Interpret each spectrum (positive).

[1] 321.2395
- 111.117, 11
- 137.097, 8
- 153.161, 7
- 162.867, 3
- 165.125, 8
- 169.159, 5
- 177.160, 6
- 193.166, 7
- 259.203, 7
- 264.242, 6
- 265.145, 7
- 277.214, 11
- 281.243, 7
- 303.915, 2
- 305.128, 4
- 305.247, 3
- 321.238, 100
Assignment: Best ion formula, uncertain: C18H34NaO3+. This scan alone may not settle the call. Confidence 0.74. Eluted at 444 s.
Annotated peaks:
  321.238: C18H34NaO3+ (precursor)
  169.159: C11H21O+
  165.125: C9H18NaO+
  137.097: C9H13O+
  111.117: C8H15+

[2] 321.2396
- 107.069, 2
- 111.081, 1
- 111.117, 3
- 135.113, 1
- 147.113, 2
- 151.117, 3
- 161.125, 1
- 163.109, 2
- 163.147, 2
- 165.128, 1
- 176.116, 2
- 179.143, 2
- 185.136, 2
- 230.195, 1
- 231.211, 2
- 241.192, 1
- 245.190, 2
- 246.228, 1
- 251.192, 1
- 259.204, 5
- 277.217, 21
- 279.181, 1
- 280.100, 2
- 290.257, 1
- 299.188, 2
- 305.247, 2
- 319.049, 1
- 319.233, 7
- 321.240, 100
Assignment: Best ion formula, uncertain: C20H33O3+. Confidence 0.69. Eluted at 438 s.
Annotated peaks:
  321.240: C20H33O3+ (precursor)
  277.217: C18H29O2+ (loss of C2H4O)
  259.204: C18H27O+ (loss of C2H6O2)
  245.190: C17H25O+ (loss of C3H8O2)
  231.211: C17H27+ (loss of C3H6O3)
  179.143: C12H19O+
  165.128: C11H17O+
  163.147: C12H19+
  111.117: C8H15+
  111.081: C7H11O+
  107.069: C4H11O3+

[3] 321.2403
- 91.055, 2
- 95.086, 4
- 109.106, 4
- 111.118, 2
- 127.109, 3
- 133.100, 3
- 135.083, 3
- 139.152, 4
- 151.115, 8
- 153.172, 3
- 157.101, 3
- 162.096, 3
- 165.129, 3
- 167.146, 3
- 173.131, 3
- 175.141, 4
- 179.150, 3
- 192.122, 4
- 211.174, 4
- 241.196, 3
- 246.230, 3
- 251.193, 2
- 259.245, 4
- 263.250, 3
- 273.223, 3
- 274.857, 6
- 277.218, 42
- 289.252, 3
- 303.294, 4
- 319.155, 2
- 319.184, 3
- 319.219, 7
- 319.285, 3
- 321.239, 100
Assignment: Best ion formula, uncertain: C20H33O3+. Confidence 0.69. Eluted at 439 s.
Annotated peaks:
  321.239: C20H33O3+ (precursor)
  277.218: C18H29O2+ (loss of C2H4O)
  241.196: C18H25+ (loss of C2H8O3)
  173.131: C13H17+
  157.101: C12H13+
  133.100: C10H13+
  95.086: C7H11+
  91.055: C7H7+

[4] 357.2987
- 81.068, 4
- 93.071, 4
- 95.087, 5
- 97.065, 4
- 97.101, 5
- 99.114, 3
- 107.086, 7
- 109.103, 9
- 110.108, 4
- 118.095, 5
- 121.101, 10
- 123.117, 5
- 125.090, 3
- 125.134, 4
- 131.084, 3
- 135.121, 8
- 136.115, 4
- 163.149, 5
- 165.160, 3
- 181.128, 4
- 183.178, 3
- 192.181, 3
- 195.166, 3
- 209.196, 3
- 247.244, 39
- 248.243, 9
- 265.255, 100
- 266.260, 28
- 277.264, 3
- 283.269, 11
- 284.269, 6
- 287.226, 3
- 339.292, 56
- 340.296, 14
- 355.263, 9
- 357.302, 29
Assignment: Ion formula C21H41O4+; adduct and structure open. This scan alone may not settle the call. Eluted at 444 s.

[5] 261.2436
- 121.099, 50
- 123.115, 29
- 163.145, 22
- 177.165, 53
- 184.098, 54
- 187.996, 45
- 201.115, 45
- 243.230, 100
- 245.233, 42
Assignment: Best ion formula, uncertain: C15H33O3+. This scan alone may not settle the call. Eluted at 442 s.

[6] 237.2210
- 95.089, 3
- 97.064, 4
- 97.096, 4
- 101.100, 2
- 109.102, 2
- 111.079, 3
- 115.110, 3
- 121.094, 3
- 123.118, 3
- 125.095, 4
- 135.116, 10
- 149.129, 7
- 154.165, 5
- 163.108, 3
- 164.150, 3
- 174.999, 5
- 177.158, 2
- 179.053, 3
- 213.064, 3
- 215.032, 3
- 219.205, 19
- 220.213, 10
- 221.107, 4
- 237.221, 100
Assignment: C16H29O+; most likely C16H28O as [M+H]+. No structure assigned. Eluted at 432 s.

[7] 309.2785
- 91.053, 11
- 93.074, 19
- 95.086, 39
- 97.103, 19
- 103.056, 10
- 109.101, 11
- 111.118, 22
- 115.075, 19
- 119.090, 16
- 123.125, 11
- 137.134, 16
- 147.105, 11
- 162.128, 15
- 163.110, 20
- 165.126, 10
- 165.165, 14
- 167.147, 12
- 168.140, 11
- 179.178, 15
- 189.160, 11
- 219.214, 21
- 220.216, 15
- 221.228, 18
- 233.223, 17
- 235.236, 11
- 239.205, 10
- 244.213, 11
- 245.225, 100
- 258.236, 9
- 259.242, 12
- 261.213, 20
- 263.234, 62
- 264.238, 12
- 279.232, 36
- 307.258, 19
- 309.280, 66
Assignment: Tentatively the lipid FA 18:2 ethyl ester (C20H36O2, [M+H]+). Eluted at 441 s.

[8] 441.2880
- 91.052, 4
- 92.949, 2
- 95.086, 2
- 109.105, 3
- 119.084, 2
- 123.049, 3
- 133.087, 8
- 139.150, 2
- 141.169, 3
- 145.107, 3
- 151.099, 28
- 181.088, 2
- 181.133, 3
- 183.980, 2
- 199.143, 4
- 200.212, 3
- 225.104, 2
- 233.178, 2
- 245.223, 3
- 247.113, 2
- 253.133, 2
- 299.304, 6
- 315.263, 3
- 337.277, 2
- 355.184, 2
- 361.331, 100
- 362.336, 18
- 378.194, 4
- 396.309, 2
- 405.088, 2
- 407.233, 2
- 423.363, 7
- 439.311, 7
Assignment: C21H45O7S+; most likely C21H44O7S as [M+H]+. No structure assigned. This scan alone may not settle the call. Confidence 0.70. Eluted at 440 s.
Ranked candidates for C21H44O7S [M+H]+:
  2-[2-(2-pentadecoxyethoxy)ethoxy]ethyl hydrogen sulfate, CCCCCCCCCCCCCCCOCCOCCOCCOS(=O)(=O)O 0.27
  CCCCCCC(CCCC)COCCOCCOCCOCCCS(=O)(=O)O 0.09
  other 0.64
Annotated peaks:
  361.331: C21H45O4+ (loss of SO3)
  133.087: C6H13O3+

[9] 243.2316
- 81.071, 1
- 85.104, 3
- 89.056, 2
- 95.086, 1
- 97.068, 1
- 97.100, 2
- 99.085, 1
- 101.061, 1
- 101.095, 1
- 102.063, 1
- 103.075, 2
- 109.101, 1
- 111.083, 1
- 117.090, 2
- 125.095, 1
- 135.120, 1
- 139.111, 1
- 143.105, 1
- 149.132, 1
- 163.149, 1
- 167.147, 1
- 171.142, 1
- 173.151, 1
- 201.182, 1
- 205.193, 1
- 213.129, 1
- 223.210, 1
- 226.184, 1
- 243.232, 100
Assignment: Ion formula C15H31O2+; adduct and structure open. This scan alone may not settle the call. Eluted at 437 s.

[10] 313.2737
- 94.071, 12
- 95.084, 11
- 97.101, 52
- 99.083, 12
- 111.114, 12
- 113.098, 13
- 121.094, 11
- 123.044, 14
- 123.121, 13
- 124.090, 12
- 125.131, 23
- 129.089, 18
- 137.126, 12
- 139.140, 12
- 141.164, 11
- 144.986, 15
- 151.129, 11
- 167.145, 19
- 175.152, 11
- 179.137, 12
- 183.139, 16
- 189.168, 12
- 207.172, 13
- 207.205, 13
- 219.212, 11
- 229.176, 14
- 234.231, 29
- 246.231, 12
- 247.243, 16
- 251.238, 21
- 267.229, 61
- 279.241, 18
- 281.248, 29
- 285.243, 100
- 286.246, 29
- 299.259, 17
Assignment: Mass differences fit C2H4 to 285.243, CH4O to 281.248. By mass alone: 141.164 C10H21+, 97.101 C7H13+. Eluted at 451 s.

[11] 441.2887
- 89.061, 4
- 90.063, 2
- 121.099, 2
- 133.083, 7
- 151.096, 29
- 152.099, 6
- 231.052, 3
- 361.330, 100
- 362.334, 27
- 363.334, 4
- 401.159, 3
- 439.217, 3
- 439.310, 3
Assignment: C21H45O7S+; most likely C21H44O7S as [M+H]+. No structure assigned. This scan alone may not settle the call. Confidence 0.70. Eluted at 438 s.
Ranked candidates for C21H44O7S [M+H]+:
  2-[2-(2-pentadecoxyethoxy)ethoxy]ethyl hydrogen sulfate, CCCCCCCCCCCCCCCOCCOCCOCCOS(=O)(=O)O 0.27
  CCCCCCC(CCCC)COCCOCCOCCOCCCS(=O)(=O)O 0.09
  other 0.64
Annotated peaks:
  361.330: C21H45O4+ (loss of SO3)
  151.096: C6H15O4+

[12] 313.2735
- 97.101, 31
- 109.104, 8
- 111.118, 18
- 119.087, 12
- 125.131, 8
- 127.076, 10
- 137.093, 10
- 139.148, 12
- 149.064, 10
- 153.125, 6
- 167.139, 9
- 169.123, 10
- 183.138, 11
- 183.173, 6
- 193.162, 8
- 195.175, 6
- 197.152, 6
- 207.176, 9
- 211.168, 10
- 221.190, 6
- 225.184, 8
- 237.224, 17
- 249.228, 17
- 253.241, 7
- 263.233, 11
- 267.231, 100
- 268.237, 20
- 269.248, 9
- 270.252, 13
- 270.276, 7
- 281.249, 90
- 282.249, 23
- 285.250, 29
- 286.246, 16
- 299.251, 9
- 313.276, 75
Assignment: Best ion formula, uncertain: C19H37O3+. Class: Fatty Acyls. Confidence 0.85. Eluted at 450 s.
Ranked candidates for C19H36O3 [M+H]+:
  Methyl 12-oxooctadecanoate, CCCCCCC(=O)CCCCCCCCCCC(=O)OC 0.07
  methyl 17-oxooctadecanoate, COC(=O)CCCCCCCCCCCCCCCC(C)=O 0.05
  Methyl 10-oxooctadecanoate, CCCCCCCCC(=O)CCCCCCCCC(=O)OC 0.04
  Methyl 16-oxooctadecanoate, CCC(=O)CCCCCCCCCCCCCCC(=O)OC 0.04
  other 0.80
Annotated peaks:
  313.276: C19H37O3+ (precursor)
  281.249: C18H33O2+ (loss of CH4O)
  269.248: C17H33O2+ (loss of C2H4O)
  267.231: C17H31O2+ (loss of C2H6O)
  225.184: C14H25O2+ (loss of C5H12O)
  211.168: C13H23O2+
  197.152: C12H21O2+
  195.175: C13H23O+
  183.173: C12H23O+
  183.138: C11H19O2+
  169.123: C10H17O2+
  139.148: C10H19+
  127.076: C7H11O2+
  125.131: C9H17+
  111.118: C8H15+
  97.101: C7H13+

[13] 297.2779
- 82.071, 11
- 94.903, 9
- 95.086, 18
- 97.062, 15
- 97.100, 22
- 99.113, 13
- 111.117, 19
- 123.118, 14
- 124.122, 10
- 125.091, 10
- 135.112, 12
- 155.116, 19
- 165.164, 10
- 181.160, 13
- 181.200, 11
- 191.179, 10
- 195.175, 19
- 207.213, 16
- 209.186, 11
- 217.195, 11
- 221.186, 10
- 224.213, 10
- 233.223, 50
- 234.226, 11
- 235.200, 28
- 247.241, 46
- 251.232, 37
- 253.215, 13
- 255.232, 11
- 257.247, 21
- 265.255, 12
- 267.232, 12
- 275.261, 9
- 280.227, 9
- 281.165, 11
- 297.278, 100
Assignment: Best ion formula, uncertain: C19H37O2+. Eluted at 443 s.

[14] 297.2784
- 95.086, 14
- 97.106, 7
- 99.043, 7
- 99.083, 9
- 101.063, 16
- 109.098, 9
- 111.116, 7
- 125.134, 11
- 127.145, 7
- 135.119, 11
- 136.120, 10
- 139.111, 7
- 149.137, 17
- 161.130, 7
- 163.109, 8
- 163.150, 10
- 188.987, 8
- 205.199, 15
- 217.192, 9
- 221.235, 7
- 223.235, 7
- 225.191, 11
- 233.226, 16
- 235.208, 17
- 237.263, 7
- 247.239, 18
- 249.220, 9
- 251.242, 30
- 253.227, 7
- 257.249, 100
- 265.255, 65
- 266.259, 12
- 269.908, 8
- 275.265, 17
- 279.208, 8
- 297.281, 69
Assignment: Best ion formula, uncertain: C19H37O2+. Eluted at 448 s.

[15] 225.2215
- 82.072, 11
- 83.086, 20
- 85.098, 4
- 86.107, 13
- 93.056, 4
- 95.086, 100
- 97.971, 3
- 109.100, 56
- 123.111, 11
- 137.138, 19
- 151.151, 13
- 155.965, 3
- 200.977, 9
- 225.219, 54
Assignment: Best ion formula, uncertain: C15H29O+. Confidence 0.84. Eluted at 439 s.
Ranked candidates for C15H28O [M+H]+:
  CC(C)C1CCC(C)(O)C2CCC(C)C2C1 0.11
  3,7,11-trimethyldodeca-6,10-dien-3-ol, CCC(C)(O)CCC=C(C)CCC=C(C)C 0.05
  3-methyl-5-(2,6,6-trimethylcyclohex-2-en-1-yl)pentan-2-ol, CC1=CCCC(C)(C)C1CCC(C)C(C)O 0.05
  other 0.79
Annotated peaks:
  225.219: C15H29O+ (precursor)
  109.100: C8H13+
  95.086: C7H11+
  83.086: C6H11+

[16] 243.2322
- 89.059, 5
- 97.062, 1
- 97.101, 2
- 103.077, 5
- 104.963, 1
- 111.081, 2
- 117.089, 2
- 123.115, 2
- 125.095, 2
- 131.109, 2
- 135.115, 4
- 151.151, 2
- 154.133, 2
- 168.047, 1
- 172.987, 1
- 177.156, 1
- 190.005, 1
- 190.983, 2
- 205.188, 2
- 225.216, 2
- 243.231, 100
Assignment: Tentatively Methyl tetradecanoate, CCCCCCCCCCCCCC(=O)OC or a related isomer (C15H30O2, [M+H]+). Eluted at 439 s.

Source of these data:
Sample origin: Homo sapiens
Mass spectrometer: maXis
Preparation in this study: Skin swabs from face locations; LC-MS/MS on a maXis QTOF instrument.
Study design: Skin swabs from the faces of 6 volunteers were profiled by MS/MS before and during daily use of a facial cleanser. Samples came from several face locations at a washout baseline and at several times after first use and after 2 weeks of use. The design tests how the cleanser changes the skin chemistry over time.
Sample metadata: treatment: Colgate facial cleanser; time: day 14, 88 hours after use; material: facial skin swab
Data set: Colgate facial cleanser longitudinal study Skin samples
